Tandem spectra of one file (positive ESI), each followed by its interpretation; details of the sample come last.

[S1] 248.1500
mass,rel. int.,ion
230.138,100.0,C11H20NO4+ loss of H2O
72.081,50.3,C4H10N+ loss of C7H12O5
84.045,41.9,C4H6NO+ loss of C7H16O4
86.097,33.1,C5H12N+ loss of C6H10O5
118.086,26.4,C5H12NO2+ loss of C6H10O3
73.085,23.6,
119.090,23.2,
98.097,23.0,C6H12N+ loss of C5H10O5
85.048,20.9,
224.927,18.1,
185.100,13.2,
84.960,6.9,
85.029,6.5,C4H5O2+ loss of C7H17NO3
70.066,6.4,C4H8N+ loss of C7H14O5
248.150,6.3,C11H22NO5+ precursor
90.948,5.6,
84.081,5.4,C5H10N+ loss of C6H12O5
202.107,5.0,C9H16NO4+ loss of C2H6O
144.997,4.5,
231.104,4.3,
224.897,4.2,
231.077,4.2,
196.932,4.1,
55.055,4.0,C4H7+ loss of C7H15NO5
55.935,4.0,
95.061,3.7,
188.091,3.4,
71.930,3.3,
106.907,3.3,
196.904,3.3,
99.045,3.2,
130.049,2.9,
ID: Best ion formula, uncertain: C11H22NO5+. This scan alone may not settle the call. RT 0.6 min.

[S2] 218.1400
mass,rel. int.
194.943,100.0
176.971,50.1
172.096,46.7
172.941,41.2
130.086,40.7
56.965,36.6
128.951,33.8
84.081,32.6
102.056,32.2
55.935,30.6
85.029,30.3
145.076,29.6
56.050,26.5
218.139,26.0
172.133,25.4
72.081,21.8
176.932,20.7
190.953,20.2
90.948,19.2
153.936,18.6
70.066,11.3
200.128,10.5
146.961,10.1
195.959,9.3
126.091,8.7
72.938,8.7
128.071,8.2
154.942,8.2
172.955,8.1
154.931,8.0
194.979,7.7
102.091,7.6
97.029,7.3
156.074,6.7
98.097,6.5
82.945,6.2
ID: Best ion formula, uncertain: C10H20NO4+. RT 0.6 min.

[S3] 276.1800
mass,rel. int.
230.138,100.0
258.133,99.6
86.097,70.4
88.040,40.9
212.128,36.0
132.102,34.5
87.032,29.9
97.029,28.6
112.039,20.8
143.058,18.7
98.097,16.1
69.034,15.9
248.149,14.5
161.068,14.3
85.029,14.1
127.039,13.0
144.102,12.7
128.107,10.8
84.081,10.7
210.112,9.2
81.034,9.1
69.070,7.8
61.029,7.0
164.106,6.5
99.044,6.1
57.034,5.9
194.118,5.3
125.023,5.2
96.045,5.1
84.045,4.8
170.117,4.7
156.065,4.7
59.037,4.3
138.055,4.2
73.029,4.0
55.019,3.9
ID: Likely inorganic or metal-containing ion. This scan alone may not settle the call. RT 0.6 min.

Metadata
Organism: Papio
Acquired on: Q Exactive
Preparation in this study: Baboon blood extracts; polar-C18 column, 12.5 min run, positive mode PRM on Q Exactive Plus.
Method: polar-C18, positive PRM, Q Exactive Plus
Material: blood
Dataset: Massive UTEP BB Pos PRM 04192019
MassIVE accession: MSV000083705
